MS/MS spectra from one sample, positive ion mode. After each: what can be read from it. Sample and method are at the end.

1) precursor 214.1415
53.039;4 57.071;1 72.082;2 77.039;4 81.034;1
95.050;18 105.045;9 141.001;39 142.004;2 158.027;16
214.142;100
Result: Ion formula C9H21NNaO3+; adduct and structure open. Another ion of the same compound would help confirm this. RT = 0.8 min

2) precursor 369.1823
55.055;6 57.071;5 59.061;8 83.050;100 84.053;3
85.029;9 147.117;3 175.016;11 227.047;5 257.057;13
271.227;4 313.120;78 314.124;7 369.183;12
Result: Tentative composition C21H25N2O4+. Another ion of the same compound would help confirm this. RT = 1.0 min.
Peak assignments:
- 369.183: C21H25N2O4+ precursor
- 313.120: C17H17N2O4+ (C4H8 lost)
- 257.057: C13H9N2O4+
- 227.047: C12H7N2O3+
- 85.029: C4H5O2+
- 83.050: C5H7O+
- 59.061: C2H7N2+
- 57.071: C4H9+
- 55.055: C4H7+

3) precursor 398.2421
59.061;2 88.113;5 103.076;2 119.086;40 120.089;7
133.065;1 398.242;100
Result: Likely formula C21H33N3O3 ([M+Na]+, ion C21H33N3NaO3+). Another ion of the same compound would help confirm this. RT = 0.9 min.
Peak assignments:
- 398.242: C21H33N3NaO3+ precursor
- 119.086: C9H11+
- 103.076: C5H11O2+
- 88.113: C5H14N+
- 59.061: C2H7N2+

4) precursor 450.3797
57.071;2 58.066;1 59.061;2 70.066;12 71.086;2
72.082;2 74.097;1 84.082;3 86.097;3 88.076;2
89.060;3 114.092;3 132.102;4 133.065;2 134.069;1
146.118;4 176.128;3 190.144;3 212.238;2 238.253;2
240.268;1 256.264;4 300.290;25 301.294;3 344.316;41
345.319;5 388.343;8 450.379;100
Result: Tentatively CCCCCCCCCCCCN(CCOCCOCCO)CCOCCOCCO or a related isomer (C24H51NO6, [M+H]+). RT = 1.0 min.
Peak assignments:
- 450.379: C24H52NO6+ precursor
- 388.343: C22H46NO4+ (C2H6O2 lost)
- 344.316: C20H42NO3+
- 300.290: C18H38NO2+
- 256.264: C16H34NO+
- 238.253: C16H32N+
- 212.238: C14H30N+
- 190.144: C9H20NO3+
- 176.128: C8H18NO3+
- 146.118: C7H16NO2+
- 133.065: C9H9O+
- 132.102: C6H14NO2+
- 114.092: C6H12NO+
- 88.076: C4H10NO+
- 86.097: C5H12N+
- 84.082: C5H10N+
- 72.082: C4H10N+
- 70.066: C4H8N+
- 57.071: C4H9+
Chance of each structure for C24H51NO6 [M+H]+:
- CCCCCCCCCCCCN(CCOCCOCCO)CCOCCOCCO, p=40%
- CCCCCCCCCCCCN(CCOCCO)CCOCCOCCOCCO (in silico), p=4%
- something else, p=56%

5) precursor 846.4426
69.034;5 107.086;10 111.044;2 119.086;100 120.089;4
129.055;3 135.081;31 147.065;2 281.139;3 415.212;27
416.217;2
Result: Tentative composition C48H64NO12+. Another ion of the same compound would help confirm this. RT = 0.9 min.
Peak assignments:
- 415.212: C24H31O6+
- 135.081: C9H11O+
- 119.086: C9H11+
- 107.086: C8H11+
- 69.034: C4H5O+

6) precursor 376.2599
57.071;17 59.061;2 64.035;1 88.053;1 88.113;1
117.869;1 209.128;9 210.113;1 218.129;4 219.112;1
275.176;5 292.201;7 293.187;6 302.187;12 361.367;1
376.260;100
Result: [M+H]+ of C21H33N3O3, probably CC(C)(C)C(=O)Nc1cc(NC(=O)C(C)(C)C)cc(NC(=O)C(C)(C)C)c1. Class: Benzene and substituted derivatives. RT = 0.9 min.
Peak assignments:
- 376.260: C21H34N3O3+ precursor
- 302.187: C17H24N3O2+ (C4H10O lost)
- 293.187: C16H25N2O3+ (C5H9N lost)
- 275.176: C16H23N2O2+ (*c1cc(NC(=O)C(C)(C)C)cc(NC(=O)C(C)(C)C)c1)
- 218.129: C12H16N3O+
- 210.113: C11H16NO3+
- 209.128: C11H17N2O2+
- 88.113: C5H14N+
- 59.061: C2H7N2+
- 57.071: C4H9+ (*C(C)(C)C)
Chance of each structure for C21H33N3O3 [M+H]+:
- CC(C)(C)C(=O)Nc1cc(NC(=O)C(C)(C)C)cc(NC(=O)C(C)(C)C)c1, p=73%
- something else, p=27%

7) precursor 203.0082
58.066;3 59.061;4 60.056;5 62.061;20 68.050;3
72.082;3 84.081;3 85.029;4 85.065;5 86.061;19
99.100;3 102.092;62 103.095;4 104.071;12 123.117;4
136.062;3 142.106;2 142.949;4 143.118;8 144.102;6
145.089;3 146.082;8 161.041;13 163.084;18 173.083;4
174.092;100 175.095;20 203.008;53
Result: No annotation. RT = 0.8 min

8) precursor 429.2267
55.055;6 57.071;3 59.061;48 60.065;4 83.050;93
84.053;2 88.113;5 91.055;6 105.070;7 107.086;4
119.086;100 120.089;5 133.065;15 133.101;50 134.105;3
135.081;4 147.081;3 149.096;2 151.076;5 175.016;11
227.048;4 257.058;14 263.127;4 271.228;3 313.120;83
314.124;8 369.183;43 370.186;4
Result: Likely formula C25H32O6 ([M+H]+, ion C25H33O6+). RT = 1.0 min.
Peak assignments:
- 151.076: C9H11O2+
- 135.081: C9H11O+
- 133.101: C10H13+
- 133.065: C9H9O+
- 119.086: C9H11+
- 105.070: C8H9+
- 91.055: C7H7+
- 83.050: C5H7O+
- 55.055: C4H7+
Chance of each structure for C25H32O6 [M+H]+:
- Cc1ccc(C2OC3COC(c4ccc(C(C)C)cc4)OC3C(C(O)CO)O2)cc1C, p=10%
- something else, p=90%

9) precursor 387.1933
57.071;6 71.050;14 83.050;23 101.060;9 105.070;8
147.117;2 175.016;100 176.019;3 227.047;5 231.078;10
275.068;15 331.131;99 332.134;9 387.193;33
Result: Tentative composition C21H27N2O5+. RT = 1.0 min.
Peak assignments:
- 387.193: C21H27N2O5+ precursor
- 331.131: C17H19N2O5+ (C4H8 lost)
- 275.068: C13H11N2O5+
- 231.078: C12H11N2O3+
- 227.047: C12H7N2O3+
- 105.070: C8H9+
- 101.060: C5H9O2+
- 83.050: C5H7O+
- 71.050: C4H7O+
- 57.071: C4H9+

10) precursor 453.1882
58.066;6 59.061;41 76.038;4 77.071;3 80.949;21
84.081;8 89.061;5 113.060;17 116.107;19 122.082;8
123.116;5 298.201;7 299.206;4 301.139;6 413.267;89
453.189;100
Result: Low-mass fragments fit 122.082 C4H12NO3+, 116.107 C6H14NO+, 113.060 C6H9O2+, 89.061 C4H9O2+, 84.081 C5H10N+, 59.061 C2H7N2+, 58.066 C3H8N+. RT = 0.9 min

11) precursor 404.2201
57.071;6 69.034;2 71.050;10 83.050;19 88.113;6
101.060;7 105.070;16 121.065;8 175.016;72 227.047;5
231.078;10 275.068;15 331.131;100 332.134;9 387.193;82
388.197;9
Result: Likely metal adduct ion. RT = 1.0 min

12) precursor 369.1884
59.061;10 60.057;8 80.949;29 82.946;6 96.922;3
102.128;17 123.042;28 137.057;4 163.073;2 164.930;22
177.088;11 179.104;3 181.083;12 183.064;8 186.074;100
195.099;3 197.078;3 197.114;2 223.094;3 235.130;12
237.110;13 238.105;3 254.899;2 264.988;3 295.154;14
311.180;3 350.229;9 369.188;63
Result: Low-mass fragments fit 102.128 C6H16N+, 59.061 C2H7N2+. RT = 0.8 min

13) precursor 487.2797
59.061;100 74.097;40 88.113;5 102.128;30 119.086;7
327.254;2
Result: Low-mass fragments fit 119.086 C9H11+, 102.128 C6H16N+, 74.097 C4H12N+, 59.061 C2H7N2+. Candidate ion formulas, none certain: C27H39N2O6+ (score 0.22, explains 100%). RT = 1.0 min

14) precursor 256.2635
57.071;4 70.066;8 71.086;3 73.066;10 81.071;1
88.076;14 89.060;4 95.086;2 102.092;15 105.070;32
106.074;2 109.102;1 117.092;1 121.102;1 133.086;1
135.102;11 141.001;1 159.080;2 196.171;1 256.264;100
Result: Ion formula C16H34NO+; adduct and structure open. RT = 1.0 min.
Peak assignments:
- 256.264: C16H34NO+ precursor
- 102.092: C5H12NO+
- 95.086: C7H11+
- 88.076: C4H10NO+
- 73.066: C4H9O+
- 71.086: C5H11+
- 70.066: C4H8N+
- 57.071: C4H9+

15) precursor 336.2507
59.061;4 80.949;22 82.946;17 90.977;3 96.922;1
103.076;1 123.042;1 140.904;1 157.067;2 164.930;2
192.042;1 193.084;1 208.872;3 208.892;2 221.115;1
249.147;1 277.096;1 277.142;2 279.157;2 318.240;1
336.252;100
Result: Low-mass fragments fit 103.076 C5H11O2+, 59.061 C2H7N2+. RT = 0.8 min

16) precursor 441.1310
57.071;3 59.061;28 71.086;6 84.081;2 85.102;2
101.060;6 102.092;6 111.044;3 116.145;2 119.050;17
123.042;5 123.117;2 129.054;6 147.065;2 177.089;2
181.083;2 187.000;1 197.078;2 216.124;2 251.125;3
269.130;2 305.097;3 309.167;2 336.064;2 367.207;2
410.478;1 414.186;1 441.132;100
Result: Low-mass fragments fit 123.117 C9H15+, 102.092 C5H12NO+, 85.102 C6H13+, 84.081 C5H10N+, 71.086 C5H11+, 59.061 C2H7N2+, 57.071 C4H9+. RT = 0.9 min

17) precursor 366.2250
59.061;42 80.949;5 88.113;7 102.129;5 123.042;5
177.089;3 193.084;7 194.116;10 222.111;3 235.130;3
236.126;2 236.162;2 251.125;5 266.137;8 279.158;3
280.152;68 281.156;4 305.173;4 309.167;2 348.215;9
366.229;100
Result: Losses from the precursor: H2O to 348.215. Candidate ion formulas, none certain: C16H28N7O3+ (score 0.51, explains 89%). The first would be C16H27N7O3 as [M+H]+. Assuming C16H28N7O3+: peaks explained: 348.215 C16H26N7O2+, 305.173 C14H21N6O2+, 280.152 C11H18N7O2+, 279.158 C12H19N6O2+, 266.137 C10H16N7O2+, 251.125 C10H15N6O2+, 222.111 C8H12N7O+, 194.116 C7H12N7+, 193.084 C7H9N6O+, 177.089 C7H9N6+, 102.129 C6H16N+, 88.113 C5H14N+, 59.061 C2H7N2+. RT = 0.9 min

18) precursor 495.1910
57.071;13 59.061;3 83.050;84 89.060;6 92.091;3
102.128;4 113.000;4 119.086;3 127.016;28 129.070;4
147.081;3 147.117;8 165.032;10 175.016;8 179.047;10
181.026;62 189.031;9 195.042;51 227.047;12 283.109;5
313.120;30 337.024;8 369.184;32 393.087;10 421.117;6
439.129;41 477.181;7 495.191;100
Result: Losses from the precursor: C4H8 to 439.129. Candidate ion formulas, none certain: C21H37O9P2+ (score 0.84, explains 97%). The first would be C21H36O9P2 as [M+H]+. Assuming C21H37O9P2+: assigned ions: 477.181 C21H35O8P2+, 439.129 C17H29O9P2+, 393.087 C15H23O8P2+, 369.184 C19H30O5P+, 337.024 C11H15O8P2+, 313.120 C15H22O5P+, 283.109 C14H20O4P+, 227.047 C10H12O4P+, 195.042 C6H12O5P+, 189.031 C7H10O4P+, 181.026 C5H10O5P+, 179.047 C6H12O4P+, 175.016 C6H8O4P+, 165.032 C5H10O4P+, 147.117 C11H15+, 129.070 C10H9+, 127.016 C2H8O4P+, 113.000 CH6O4P+, 89.060 C4H9O2+, 83.050 C5H7O+, 57.071 C4H9+. RT = 1.0 min

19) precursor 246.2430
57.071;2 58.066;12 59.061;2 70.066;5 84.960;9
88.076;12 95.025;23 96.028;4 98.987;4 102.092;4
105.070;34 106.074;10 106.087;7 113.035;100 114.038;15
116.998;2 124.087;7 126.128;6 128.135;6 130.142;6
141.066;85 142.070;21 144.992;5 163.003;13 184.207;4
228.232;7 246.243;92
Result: Ion formula C14H32NO2+; adduct and structure open. Much of the strong signal is not assigned to this ion. RT = 0.9 min

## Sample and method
Sample origin: Homo sapiens
Method: positive mode (ESI+)
Extract: chloroform/methanol (2:1)
Material: plasma
Dataset: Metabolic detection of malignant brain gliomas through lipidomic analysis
